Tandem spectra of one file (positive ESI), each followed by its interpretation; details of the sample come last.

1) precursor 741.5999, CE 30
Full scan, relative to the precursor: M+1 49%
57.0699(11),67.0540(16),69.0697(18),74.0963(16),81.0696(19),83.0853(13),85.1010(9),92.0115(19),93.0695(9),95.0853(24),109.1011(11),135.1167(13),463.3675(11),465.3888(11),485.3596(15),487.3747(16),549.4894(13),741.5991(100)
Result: Ion formula probably C45H82NaO6+. tR 1384 s.
Annotated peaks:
57.0699 C4H9+
67.0540 C5H7+
69.0697 C5H9+
81.0696 C6H9+
83.0853 C6H11+
85.1010 C6H13+
93.0695 C7H9+
95.0853 C7H11+
109.1011 C8H13+
135.1167 C10H15+
465.3888 C27H54NaO4+
485.3596 C29H50NaO4+
487.3747 C29H52NaO4+
741.5991 precursor

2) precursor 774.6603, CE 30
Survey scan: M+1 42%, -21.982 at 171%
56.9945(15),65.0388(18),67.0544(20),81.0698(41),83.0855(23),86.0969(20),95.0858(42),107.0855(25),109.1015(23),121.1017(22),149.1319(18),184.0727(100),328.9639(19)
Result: Small ions: 149.1319 C11H17+, 109.1015 C8H13+, 107.0855 C8H11+, 95.0858 C7H11+, 83.0855 C6H11+, 81.0698 C6H9+, 67.0544 C5H7+, 65.0388 C5H5+. No confident formula. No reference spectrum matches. tR 1385 s.

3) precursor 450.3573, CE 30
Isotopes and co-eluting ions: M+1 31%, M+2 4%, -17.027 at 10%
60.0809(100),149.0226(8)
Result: The ion is C27H48NO4+. This scan alone may not settle the call. (p = 0.95). tR 1385 s.
Annotated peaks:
60.0809 C3H10N+
149.0226 C8H5O3+

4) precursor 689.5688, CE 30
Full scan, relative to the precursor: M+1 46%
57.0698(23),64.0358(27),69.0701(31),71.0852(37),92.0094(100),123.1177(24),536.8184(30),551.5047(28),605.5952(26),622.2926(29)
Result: Ion formula probably C41H78NaO6+. This scan alone may not settle the call. (p = 0.72). tR 1385 s.
Annotated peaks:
57.0698 C4H9+
69.0701 C5H9+
71.0852 C5H11+

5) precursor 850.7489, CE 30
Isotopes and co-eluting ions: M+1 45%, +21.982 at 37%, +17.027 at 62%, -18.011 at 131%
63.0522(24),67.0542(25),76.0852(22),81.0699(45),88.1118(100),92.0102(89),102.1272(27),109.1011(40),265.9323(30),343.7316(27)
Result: Tentatively the lipid HexCer 46:1;O2 (C52H101NO8, [M+H-H2O]+). (p = 0.57). tR 1386 s.
Annotated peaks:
67.0542 C5H7+
81.0699 C6H9+
88.1118 C5H14N+
102.1272 C6H16N+
109.1011 C8H13+

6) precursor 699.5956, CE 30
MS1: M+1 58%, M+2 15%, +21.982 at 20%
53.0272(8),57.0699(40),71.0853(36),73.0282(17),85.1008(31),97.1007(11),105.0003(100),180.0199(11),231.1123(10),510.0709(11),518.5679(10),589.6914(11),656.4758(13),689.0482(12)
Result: Ion formula probably C42H83O5S+. This scan alone may not settle the call. (p = 0.71). tR 1386 s.
Annotated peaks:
57.0699 C4H9+
71.0853 C5H11+
73.0282 C3H5O2+
85.1008 C6H13+
97.1007 C7H13+
105.0003 C3H5O2S+
Structure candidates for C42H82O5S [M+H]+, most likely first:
0.17 octadecyl 3-(3-octadecoxy-3-oxopropyl)sulfinylpropanoate, CCCCCCCCCCCCCCCCCCOC(=O)CCS(=O)CCC(=O)OCCCCCCCCCCCCCCCCCC
0.83 none of these

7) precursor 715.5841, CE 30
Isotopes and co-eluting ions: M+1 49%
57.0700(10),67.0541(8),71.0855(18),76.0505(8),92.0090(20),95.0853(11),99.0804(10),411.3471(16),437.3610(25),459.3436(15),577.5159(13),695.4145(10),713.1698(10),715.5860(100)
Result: Ion formula probably C43H80NaO6+. tR 1386 s.
Annotated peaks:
57.0700 C4H9+
67.0541 C5H7+
71.0855 C5H11+
95.0853 C7H11+
99.0804 C6H11O+
411.3471 C25H47O4+
437.3610 C27H49O4+
459.3436 C27H48NaO4+
715.5860 precursor

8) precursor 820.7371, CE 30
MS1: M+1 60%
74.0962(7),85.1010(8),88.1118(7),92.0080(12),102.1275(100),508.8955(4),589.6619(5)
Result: Ion formula probably C51H98NO6+. (p = 0.53). tR 1386 s.
Annotated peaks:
85.1010 C6H13+
589.6619 C42H85+

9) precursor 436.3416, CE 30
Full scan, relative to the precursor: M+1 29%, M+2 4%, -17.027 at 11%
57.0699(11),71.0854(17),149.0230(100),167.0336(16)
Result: Likely formula C26H42O4 ([M+NH4]+, ion C26H46NO4+). Likely class: Benzene and substituted derivatives. (p = 0.93). tR 1387 s.
Annotated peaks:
57.0699 C4H9+
71.0854 C5H11+
149.0230 C8H5O3+
167.0336 C8H7O4+
Structure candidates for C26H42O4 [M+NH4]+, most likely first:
0.11 Dinonyl phthalate, CCCCCCCCCOC(=O)c1ccccc1C(=O)OCCCCCCCCC
0.05 Octyl decyl phthalate, CCCCCCCCCCOC(=O)c1ccccc1C(=O)OCCCCCCCC
0.04 1-O-heptyl 2-O-undecyl benzene-1,2-dicarboxylate, CCCCCCCCCCCOC(=O)c1ccccc1C(=O)OCCCCCCC
0.03 bis(2-ethylheptyl) benzene-1,2-dicarboxylate, CCCCCC(CC)COC(=O)c1ccccc1C(=O)OCC(CC)CCCCC
0.77 none of these

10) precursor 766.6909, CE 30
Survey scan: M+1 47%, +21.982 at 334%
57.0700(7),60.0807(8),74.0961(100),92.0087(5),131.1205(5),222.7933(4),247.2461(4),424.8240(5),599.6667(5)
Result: Ion formula probably C47H92NO6+. (p = 0.60). tR 1387 s.
Annotated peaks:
57.0700 C4H9+

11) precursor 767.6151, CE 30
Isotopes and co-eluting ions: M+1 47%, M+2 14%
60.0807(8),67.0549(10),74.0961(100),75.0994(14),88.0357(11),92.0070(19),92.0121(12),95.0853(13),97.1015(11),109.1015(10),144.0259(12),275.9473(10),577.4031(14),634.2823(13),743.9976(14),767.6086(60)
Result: Small ions: 109.1015 C8H13+, 97.1015 C7H13+, 95.0853 C7H11+, 74.0961 C4H12N+, 60.0807 C3H10N+. No confident formula. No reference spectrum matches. tR 1388 s.

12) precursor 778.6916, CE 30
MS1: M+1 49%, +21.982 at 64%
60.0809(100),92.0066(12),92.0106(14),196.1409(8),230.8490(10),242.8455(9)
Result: Ion formula probably C48H92NO6+. (p = 0.60). tR 1388 s.

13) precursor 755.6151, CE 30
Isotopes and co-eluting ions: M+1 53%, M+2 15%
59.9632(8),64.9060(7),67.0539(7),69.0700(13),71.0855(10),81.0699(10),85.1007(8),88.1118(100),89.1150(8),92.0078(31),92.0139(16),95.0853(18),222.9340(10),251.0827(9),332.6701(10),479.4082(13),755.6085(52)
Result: Small ions: 95.0853 C7H11+, 88.1118 C5H14N+, 85.1007 C6H13+, 81.0699 C6H9+, 71.0855 C5H11+, 69.0700 C5H9+, 67.0539 C5H7+. No confident formula. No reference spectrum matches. tR 1389 s.

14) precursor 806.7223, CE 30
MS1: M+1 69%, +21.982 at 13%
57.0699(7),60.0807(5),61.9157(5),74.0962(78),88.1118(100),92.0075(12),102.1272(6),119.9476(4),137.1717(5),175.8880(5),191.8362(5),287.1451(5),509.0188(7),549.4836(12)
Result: Ion formula probably C50H96NO6+. Likely class: Glycerolipids. (p = 0.85). tR 1389 s.
Annotated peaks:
57.0699 C4H9+

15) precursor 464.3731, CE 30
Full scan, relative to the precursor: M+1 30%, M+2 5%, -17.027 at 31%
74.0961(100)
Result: Ion formula probably C28H50NO4+. (p = 0.78). tR 1390 s.
Annotated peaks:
74.0961 C4H12N+

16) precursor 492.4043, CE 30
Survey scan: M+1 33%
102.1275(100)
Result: Ion formula probably C30H54NO4+. (p = 0.81). tR 1390 s.

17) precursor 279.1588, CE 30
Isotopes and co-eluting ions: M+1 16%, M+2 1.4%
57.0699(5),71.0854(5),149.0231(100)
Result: Tentatively MEHP, CCCCC(CC)COC(=O)c1ccccc1C(=O)O (C16H22O4, [M+H]+). Likely class: Benzene and substituted derivatives. (p = 0.66). tR 1391 s.
Annotated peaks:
57.0699 C4H9+
71.0854 C5H11+
149.0231 C8H5O3+ loss of C8H18O
Structure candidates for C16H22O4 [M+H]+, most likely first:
0.66 MEHP, CCCCC(CC)COC(=O)c1ccccc1C(=O)O
0.04 Octyl hydrogen phthalate, CCCCCCCCOC(=O)c1ccccc1C(=O)O
0.30 none of these

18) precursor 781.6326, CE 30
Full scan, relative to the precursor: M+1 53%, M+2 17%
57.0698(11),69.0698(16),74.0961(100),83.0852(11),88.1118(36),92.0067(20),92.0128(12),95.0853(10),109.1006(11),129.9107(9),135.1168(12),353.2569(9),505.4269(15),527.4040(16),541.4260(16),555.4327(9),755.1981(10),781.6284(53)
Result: The ion is C48H86NaO6+. This ion alone may not settle the call. tR 1391 s.

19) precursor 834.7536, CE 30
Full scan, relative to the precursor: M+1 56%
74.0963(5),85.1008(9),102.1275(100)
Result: Ion formula probably C52H100NO6+. (p = 0.84). tR 1391 s.
Annotated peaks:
85.1008 C6H13+

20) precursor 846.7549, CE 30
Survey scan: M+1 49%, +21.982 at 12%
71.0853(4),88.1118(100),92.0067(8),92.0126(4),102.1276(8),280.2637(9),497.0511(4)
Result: Ion formula probably C53H100NO6+. (p = 0.84). tR 1393 s.
Annotated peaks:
71.0853 C5H11+
280.2637 C18H34NO+

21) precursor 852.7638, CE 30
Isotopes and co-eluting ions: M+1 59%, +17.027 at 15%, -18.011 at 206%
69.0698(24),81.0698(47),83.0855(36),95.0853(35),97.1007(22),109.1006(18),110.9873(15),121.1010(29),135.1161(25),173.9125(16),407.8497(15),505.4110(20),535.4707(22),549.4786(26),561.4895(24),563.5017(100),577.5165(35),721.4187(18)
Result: Likely formula C52H98O7 ([M+NH4]+, ion C52H102NO7+). (p = 0.77). tR 1393 s.
Annotated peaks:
69.0698 C5H9+
81.0698 C6H9+
83.0855 C6H11+
95.0853 C7H11+
97.1007 C7H13+
109.1006 C8H13+
121.1010 C9H13+
135.1161 C10H15+
535.4707 C34H63O4+
563.5017 C36H67O4+
577.5165 C37H69O4+

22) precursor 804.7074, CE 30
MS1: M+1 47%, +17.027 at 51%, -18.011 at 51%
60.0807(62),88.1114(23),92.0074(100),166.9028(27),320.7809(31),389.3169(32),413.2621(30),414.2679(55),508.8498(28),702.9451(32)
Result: Ion formula probably C50H94NO6+. This scan alone may not settle the call. Some main peaks are unassigned, so the spectrum may be mixed. tR 1393 s.

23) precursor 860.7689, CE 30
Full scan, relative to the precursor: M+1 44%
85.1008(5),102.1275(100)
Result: Ion formula probably C54H102NO6+. (p = 0.76). tR 1393 s.
Annotated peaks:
85.1008 C6H13+

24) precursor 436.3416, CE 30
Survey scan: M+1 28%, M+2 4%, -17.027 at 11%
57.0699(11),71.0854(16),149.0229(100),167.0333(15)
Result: Likely formula C26H42O4 ([M+NH4]+, ion C26H46NO4+). Likely class: Benzene and substituted derivatives. (p = 0.93). tR 1394 s.
Annotated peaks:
57.0699 C4H9+
71.0854 C5H11+
149.0229 C8H5O3+
167.0333 C8H7O4+
Structure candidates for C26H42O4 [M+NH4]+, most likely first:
0.11 Dinonyl phthalate, CCCCCCCCCOC(=O)c1ccccc1C(=O)OCCCCCCCCC
0.05 Octyl decyl phthalate, CCCCCCCCCCOC(=O)c1ccccc1C(=O)OCCCCCCCC
0.04 1-O-heptyl 2-O-undecyl benzene-1,2-dicarboxylate, CCCCCCCCCCCOC(=O)c1ccccc1C(=O)OCCCCCCC
0.03 bis(2-ethylheptyl) benzene-1,2-dicarboxylate, CCCCCC(CC)COC(=O)c1ccccc1C(=O)OCC(CC)CCCCC
0.77 none of these

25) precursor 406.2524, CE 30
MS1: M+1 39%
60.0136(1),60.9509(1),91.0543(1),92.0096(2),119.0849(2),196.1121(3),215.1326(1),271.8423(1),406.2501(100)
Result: Tentatively diAMS, CC(C)(c1ccccc1)c1ccc(Nc2ccc(C(C)(C)c3ccccc3)cc2)cc1 (C30H31N, [M+H]+). This scan alone may not settle the call. (p = 0.61). tR 1395 s.
Annotated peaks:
91.0543 C7H7+
119.0849 C9H11+
196.1121 C14H14N+
406.2501 precursor
Structure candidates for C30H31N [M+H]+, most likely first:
0.61 diAMS, CC(C)(c1ccccc1)c1ccc(Nc2ccc(C(C)(C)c3ccccc3)cc2)cc1
0.07 3-methyl-N,N-bis(4-methylphenyl)-4-(3-phenylpropyl)aniline, Cc1ccc(N(c2ccc(C)cc2)c2ccc(CCCc3ccccc3)c(C)c2)cc1
0.04 CC(C)(c1ccccc1)c1ccc(Nc2cccc(C(C)(C)c3ccccc3)c2)cc1
0.28 none of these

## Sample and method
Source: Mus musculus
Acquired on: Thermo Q Exactive Orbitrap
Treatment: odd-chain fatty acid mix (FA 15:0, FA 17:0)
Strain: 3T3-L1
Material: differentiated adipocytes (cultured cells)
Dose: 100 uM
Genotype: wild type
Time: 96 h
Title: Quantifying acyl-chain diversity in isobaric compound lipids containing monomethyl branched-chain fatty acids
